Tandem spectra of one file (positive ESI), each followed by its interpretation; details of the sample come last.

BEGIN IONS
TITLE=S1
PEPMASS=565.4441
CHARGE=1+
59.0495 83 C3H7O+
71.0038 42
78.0374 54
83.0864 42 C6H11+
119.8553 49
145.0865 60 C7H13O3+
293.2094 199 C16H30NaO3+
295.2241 91 C16H32NaO3+
333.8046 65
565.4460 999 C32H62NaO6+ precursor
END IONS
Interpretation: Best ion formula, uncertain: C32H62NaO6+. This scan alone may not settle the call. Elutes at 475 s.
Chance of each structure for C32H62O6 [M+Na]+: ditetradecyl (2R,3R)-2,3-dihydroxybutanedioate, CCCCCCCCCCCCCCOC(=O)C(O)C(O)C(=O)OCCCCCCCCCCCCCC (27%); other (73%)

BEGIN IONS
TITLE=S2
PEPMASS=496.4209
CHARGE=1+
81.0701 46 C6H9+
89.0599 999
98.9843 210
104.1073 63
133.0862 573
155.0107 359
173.0216 58
177.1124 160
184.0735 71
283.1752 388 C12H27O7+
END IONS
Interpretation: Tentatively 3,6,9,12,15,18-Hexaoxadotriacontan-1-ol, CCCCCCCCCCCCCCOCCOCCOCCOCCOCCOCCO or a related isomer (C26H54O7, [M+NH4]+). Likely class: Organooxygen compounds. Elutes at 464 s.
Chance of each structure for C26H54O7 [M+NH4]+: 3,6,9,12,15,18-Hexaoxadotriacontan-1-ol, CCCCCCCCCCCCCCOCCOCCOCCOCCOCCOCCO (54%); CCCCCCCCCCCCCCC(O)COCCOCCOCCOCCOCCO (4%); other (42%)

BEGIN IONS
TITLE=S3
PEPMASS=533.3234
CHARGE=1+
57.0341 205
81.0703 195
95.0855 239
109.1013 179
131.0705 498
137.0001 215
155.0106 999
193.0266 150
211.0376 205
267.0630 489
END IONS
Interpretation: Small ions: 131.0705 C6H11O3+, 109.1013 C8H13+, 95.0855 C7H11+, 81.0703 C6H9+, 57.0341 C3H5O+. Candidate ion formulas, none certain: C27H50O8P+ 0.40. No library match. Elutes at 473 s.

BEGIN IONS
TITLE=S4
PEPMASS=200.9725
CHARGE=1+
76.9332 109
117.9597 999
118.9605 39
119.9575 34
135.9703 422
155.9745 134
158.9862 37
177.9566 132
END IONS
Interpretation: Reads as inorganic or metal-containing ion. Elutes at 482 s.

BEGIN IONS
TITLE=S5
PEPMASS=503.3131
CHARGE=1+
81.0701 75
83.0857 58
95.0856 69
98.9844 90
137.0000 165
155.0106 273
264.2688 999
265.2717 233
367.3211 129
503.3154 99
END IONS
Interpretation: Best ion formula, uncertain: C26H48O7P+. This ion alone may not settle the call. Some main peaks are unassigned, so the spectrum may be mixed. Elutes at 461 s.

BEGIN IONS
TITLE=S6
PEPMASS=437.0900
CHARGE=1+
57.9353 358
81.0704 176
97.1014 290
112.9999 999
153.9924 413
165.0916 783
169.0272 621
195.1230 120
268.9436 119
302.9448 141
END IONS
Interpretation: Small ions: 97.1014 C7H13+, 81.0704 C6H9+. Formula: undetermined. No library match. Elutes at 472 s.

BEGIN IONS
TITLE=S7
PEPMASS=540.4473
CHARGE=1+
89.0599 999
133.0861 720
177.1124 179
283.1763 32
327.2017 309 C14H31O8+
END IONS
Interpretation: Tentatively CCCCCCCCCCCCCCOCCOCCOCCOCCOCCOCCOCCO or a related isomer (C28H58O8, [M+NH4]+). Likely class: Organooxygen compounds. Elutes at 464 s.
Chance of each structure for C28H58O8 [M+NH4]+: CCCCCCCCCCCCCCOCCOCCOCCOCCOCCOCCOCCO (61%); other (39%)

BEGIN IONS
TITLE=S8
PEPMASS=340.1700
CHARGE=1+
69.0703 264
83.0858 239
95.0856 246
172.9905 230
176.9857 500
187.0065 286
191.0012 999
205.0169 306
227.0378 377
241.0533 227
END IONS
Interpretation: Small ions: 95.0856 C7H11+, 83.0858 C6H11+, 69.0703 C5H9+. Formula: undetermined. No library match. Elutes at 473 s.

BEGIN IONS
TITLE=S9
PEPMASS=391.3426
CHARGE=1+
89.0599 999
107.0705 102 C4H11O3+
123.0442 86
126.0223 102
133.0861 386
149.0239 93
151.0971 88 C6H15O4+
184.0735 185
195.1231 387 C8H19O5+ loss of C14H28
198.9681 102
END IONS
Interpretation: Tentatively 2-[2-[2-(2-tetradecoxyethoxy)ethoxy]ethoxy]ethanol, CCCCCCCCCCCCCCOCCOCCOCCOCCO or a related isomer (C22H46O5, [M+H]+). Likely class: Organooxygen compounds. Elutes at 468 s.
Chance of each structure for C22H46O5 [M+H]+: 2-[2-[2-(2-tetradecoxyethoxy)ethoxy]ethoxy]ethanol, CCCCCCCCCCCCCCOCCOCCOCCOCCO (68%); other (32%)

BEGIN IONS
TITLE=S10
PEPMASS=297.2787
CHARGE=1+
57.0705 746 C4H9+
69.0704 976 C5H9+
81.0702 839 C6H9+
83.0858 943 C6H11+
95.0857 836 C7H11+
97.1014 999 C7H13+
121.1015 648 C9H13+ loss of C10H24O2
135.1172 875 C10H15+ loss of C9H22O2
149.1329 664 C11H17+ loss of C8H20O2
247.2425 953 C18H31+ loss of CH6O2
END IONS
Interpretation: Tentatively the lipid FA 18:1 methyl ester (C19H36O2, [M+H]+). Elutes at 475 s.

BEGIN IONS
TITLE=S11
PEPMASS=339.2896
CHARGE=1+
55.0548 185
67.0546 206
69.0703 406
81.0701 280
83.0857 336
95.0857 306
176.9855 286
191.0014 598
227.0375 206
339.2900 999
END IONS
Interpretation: Best ion formula, uncertain: C21H39O3+. May be an in-source fragment. Elutes at 470 s.

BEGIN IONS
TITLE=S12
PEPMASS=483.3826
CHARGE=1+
57.9794 13
59.0497 23 C3H7O+
91.0847 15
97.1084 19
155.0113 69
321.2789 103 C21H37O2+ loss of C11H14O
340.6576 17
386.7758 18
453.3739 79 C31H49O2+ loss of CH2O
483.3833 999 C32H51O3+ precursor
END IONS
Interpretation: Best ion formula, uncertain: C32H51O3+. Elutes at 473 s.

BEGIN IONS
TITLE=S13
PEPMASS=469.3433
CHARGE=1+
98.9846 134
146.0606 51 C9H8NO+
155.0104 271
159.0918 281 C10H11N2+
173.0210 35
184.0735 211
188.0710 999 C11H10NO2+
205.0974 283 C11H13N2O2+
423.3407 36
435.7366 37
END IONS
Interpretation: Tentatively the lipid FA 18:1 amide of tryptophan (C29H44N2O3, [M+H]+). Elutes at 481 s.

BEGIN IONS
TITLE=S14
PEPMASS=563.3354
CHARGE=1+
59.0497 84 C3H7O+
69.0703 87 C5H9+
71.0495 279 C4H7O+
81.0699 69 C6H9+
95.0856 83 C7H11+
145.0863 999 C7H13O3+
155.0105 392 C3H8O5P+
207.0430 70 C7H12O5P+
339.2894 401 C21H39O3+
545.3205 209
END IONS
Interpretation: Best ion formula, uncertain: C28H52O9P+. Elutes at 469 s.

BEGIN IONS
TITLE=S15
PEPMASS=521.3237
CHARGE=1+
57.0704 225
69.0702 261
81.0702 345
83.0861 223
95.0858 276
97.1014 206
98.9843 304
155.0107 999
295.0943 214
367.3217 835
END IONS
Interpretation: Small ions: 97.1014 C7H13+, 95.0858 C7H11+, 83.0861 C6H11+, 81.0702 C6H9+, 69.0702 C5H9+, 57.0704 C4H9+. Candidate ion formulas, none certain: C26H50O8P+ 0.37. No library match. Elutes at 465 s.

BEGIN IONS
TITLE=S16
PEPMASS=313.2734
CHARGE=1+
57.0704 519 C4H9+
69.0702 73 C5H9+
71.0859 349 C5H11+
81.0701 280 C6H9+
85.1013 172 C6H13+
95.0856 300 C7H11+
97.1013 90 C7H13+
218.8690 75
308.8992 295
313.2745 999 C19H37O3+ precursor
END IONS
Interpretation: Probably MG 16:0, C19H38O4, as [M+H-H2O]+. Elutes at 476 s.

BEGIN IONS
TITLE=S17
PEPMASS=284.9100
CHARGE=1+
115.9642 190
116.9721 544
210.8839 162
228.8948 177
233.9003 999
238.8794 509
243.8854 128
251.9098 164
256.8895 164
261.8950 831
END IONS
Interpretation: Reads as inorganic or metal-containing ion. Elutes at 467 s.

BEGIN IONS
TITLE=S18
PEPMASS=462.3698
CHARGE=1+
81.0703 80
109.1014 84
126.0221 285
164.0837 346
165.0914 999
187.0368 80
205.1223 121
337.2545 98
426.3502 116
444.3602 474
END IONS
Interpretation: Precursor loses H2O to 444.3602, 2 H2O to 426.3502. Candidate ion formulas, none certain: C27H48N3O3+ 0.57; C25H53NO4P+ 0.36. If right, neutral C27H47N3O3, [M+H]+. Assuming C27H48N3O3+: assigned ions: 444.3602 C27H46N3O2+, 426.3502 C27H44N3O+, 337.2545 C24H33O+, 205.1223 C13H17O2+, 165.0914 C10H13O2+, 109.1014 C8H13+, 81.0703 C6H9+. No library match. Elutes at 470 s.

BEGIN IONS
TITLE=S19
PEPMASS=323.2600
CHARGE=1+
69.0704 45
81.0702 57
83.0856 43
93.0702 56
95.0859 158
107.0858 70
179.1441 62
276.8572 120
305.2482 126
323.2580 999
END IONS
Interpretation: Small ions: 107.0858 C8H11+, 95.0859 C7H11+, 93.0702 C7H9+, 83.0856 C6H11+, 81.0702 C6H9+, 69.0704 C5H9+. Formula: undetermined. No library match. Elutes at 476 s.

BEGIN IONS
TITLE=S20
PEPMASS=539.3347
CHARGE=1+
57.0704 33
59.0495 39
71.0496 100 C4H7O+
89.0599 50 C4H9O2+
145.0862 999 C7H13O3+
155.0104 190 C3H8O5P+
159.1016 43 C8H15O3+
211.0377 36
281.0791 146 C10H18O7P+
367.3220 35
END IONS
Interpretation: Best ion formula, uncertain: C26H52O9P+. Elutes at 478 s.

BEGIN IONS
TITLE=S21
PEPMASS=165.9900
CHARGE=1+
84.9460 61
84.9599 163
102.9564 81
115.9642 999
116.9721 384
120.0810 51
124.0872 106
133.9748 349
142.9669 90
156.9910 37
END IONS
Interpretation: Reads as inorganic or metal-containing ion. Elutes at 461 s.

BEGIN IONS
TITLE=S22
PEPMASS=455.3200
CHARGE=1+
81.0702 144 C6H9+
95.0856 227 C7H11+
107.0857 115 C8H11+
109.1014 137 C8H13+
123.1169 93 C9H15+
133.1012 81 C10H13+
165.0914 999 C10H13O2+
191.1072 99 C12H15O2+
203.1069 81 C13H15O2+
205.1231 167 C13H17O2+
END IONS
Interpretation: Best ion formula, uncertain: C22H47O9+. The call may need more than this one scan. Elutes at 472 s.

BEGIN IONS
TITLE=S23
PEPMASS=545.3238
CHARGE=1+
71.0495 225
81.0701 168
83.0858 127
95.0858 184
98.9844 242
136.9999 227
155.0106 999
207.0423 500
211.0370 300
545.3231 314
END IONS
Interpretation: Small ions: 95.0858 C7H11+, 83.0858 C6H11+, 81.0701 C6H9+, 71.0495 C4H7O+. Candidate ion formulas, none certain: C28H50O8P+ 0.40. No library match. Elutes at 466 s.

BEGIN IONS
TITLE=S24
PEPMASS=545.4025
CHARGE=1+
67.0546 34 C5H7+
71.0495 36 C4H7O+
95.0855 65 C7H11+
98.9841 36
137.0005 60
155.0108 281
207.0420 89
211.0370 79
281.0790 64
545.4025 999 C28H58NaO8+ precursor
END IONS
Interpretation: Tentatively CCCCCCCCCCCCCCOCCOCCOCCOCCOCCOCCOCCO or a related isomer (C28H58O8, [M+Na]+). Likely class: Organooxygen compounds. This ion alone may not settle the call. Elutes at 464 s.

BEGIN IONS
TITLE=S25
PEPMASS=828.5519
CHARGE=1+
57.0704 87 C4H9+
67.0547 69 C5H7+
79.0546 60 C6H7+
81.0702 75 C6H9+
86.0967 651 C5H12N+
91.0543 85 C7H7+
93.0701 68 C7H9+
95.0856 71 C7H11+
146.9821 999 C2H5NaO4P+
645.4874 281
END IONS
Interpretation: C46H80NNaO8P+; most likely C46H80NO8P as [M+Na]+. No structure assigned. Likely class: Glycerophospholipids. Elutes at 477 s.

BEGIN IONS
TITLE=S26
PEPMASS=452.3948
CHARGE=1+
89.0599 999
133.0862 710
151.0966 37
165.0915 132 C10H13O2+
177.1129 93
239.1490 557 C10H23O6+
END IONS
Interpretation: [M+NH4]+ of C24H50O6; probably CCCCCCCCCCCCCCOCCOCCOCCOCCOCCO or a near isomer. Likely class: Organooxygen compounds. Elutes at 467 s.
Chance of each structure for C24H50O6 [M+NH4]+: CCCCCCCCCCCCCCOCCOCCOCCOCCOCCO (74%); other (26%)

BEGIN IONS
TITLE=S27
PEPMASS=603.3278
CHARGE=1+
55.0546 64 C4H7+
59.0497 79 C3H7O+
81.0701 128 C6H9+
83.0856 68 C6H11+
120.9662 333
145.0865 484 C7H13O3+
164.1976 60
265.0453 999 C7H15NaO7P+
339.2907 258 C21H39O3+
459.2489 363 C21H41NaO7P+ loss of C7H12O3
END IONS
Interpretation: Best ion formula, uncertain: C28H53NaO10P+. Elutes at 464 s.

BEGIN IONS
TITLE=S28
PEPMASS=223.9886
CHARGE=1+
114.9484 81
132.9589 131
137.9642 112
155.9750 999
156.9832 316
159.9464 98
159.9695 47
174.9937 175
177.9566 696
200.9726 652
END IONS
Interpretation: Reads as inorganic or metal-containing ion. Elutes at 462 s.

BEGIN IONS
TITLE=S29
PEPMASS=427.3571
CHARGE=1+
69.0703 246 C5H9+
83.0857 113 C6H11+
95.0857 66 C7H11+
97.1014 69 C7H13+
149.0965 77 C10H13O+
165.0913 999 C10H13O2+
177.0912 65 C11H13O2+
191.1068 78 C12H15O2+
205.1227 117 C13H17O2+
427.3580 69 C29H47O2+ precursor
END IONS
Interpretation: C29H47O2+; most likely C29H46O2 as [M+H]+. No structure assigned. Likely class: Prenol lipids. Elutes at 483 s.
Chance of each structure for C29H46O2 [M+H]+: CC(C)=CCCC(C)=CCCC(C)CCCC1(C)CCc2c(C)c(O)c(C)c(C)c2O1 (49%); other (51%)

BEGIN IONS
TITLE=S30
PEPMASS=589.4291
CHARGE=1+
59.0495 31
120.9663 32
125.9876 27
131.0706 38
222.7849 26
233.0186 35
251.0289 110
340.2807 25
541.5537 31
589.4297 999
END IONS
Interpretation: The ion is C30H62NaO9+. This ion alone may not settle the call. Elutes at 461 s.

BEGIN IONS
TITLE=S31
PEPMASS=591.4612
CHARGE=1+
59.0496 136 C3H7O+
159.1017 36 C8H15O3+
195.0039 29
268.9475 28
279.0608 52
292.8744 29
293.2081 199 C16H30NaO3+
321.2405 228 C18H34NaO3+
433.2334 44
591.4608 999 C34H64NaO6+ precursor
END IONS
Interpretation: Best ion formula, uncertain: C34H64NaO6+. This scan alone may not settle the call. Elutes at 481 s.
Chance of each structure for C34H64O6 [M+Na]+: 4,7-di(nonanoyloxy)heptyl nonanoate, CCCCCCCCC(=O)OCCCC(CCCOC(=O)CCCCCCCC)OC(=O)CCCCCCCC (10%); other (90%)

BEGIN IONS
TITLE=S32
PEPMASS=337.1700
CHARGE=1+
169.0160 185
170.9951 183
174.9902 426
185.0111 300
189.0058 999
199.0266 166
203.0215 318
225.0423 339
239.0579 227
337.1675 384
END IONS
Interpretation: Reads as nickel adduct ion (NiC15H35O2S+). Elutes at 470 s.

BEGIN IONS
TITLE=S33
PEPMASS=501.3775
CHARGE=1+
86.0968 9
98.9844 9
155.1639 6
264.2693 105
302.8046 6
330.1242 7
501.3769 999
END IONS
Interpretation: The ion is C26H54NaO7+. This ion alone may not settle the call. Elutes at 465 s.

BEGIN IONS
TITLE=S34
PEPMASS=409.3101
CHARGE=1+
81.0702 162 C6H9+
83.0858 161 C6H11+
95.0857 203 C7H11+
97.1015 165 C7H13+
113.0000 821
151.0756 904 C9H11O2+
169.0263 999
189.0912 195 C12H13O2+
191.1071 249 C12H15O2+
409.3109 316 C28H41O2+ precursor
END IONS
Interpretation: The ion is C28H41O2+. Likely class: Prenol lipids. This scan alone may not settle the call. Elutes at 463 s.
Chance of each structure for C28H42O3 [M+H-H2O]+: 13'-Hydroxy-gamma-tocotrienol, CC(=CCCC(C)=CCCC(C)=CCCC1(C)CCc2cc(O)c(C)c(C)c2O1)CO (11%); other (89%)

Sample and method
Sample origin: Mus musculus
Instrument: Q Exactive
Method: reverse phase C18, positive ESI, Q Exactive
Extract: methanol-water (1:1)
Dataset: ABX 3D Mouse Plates 1-16
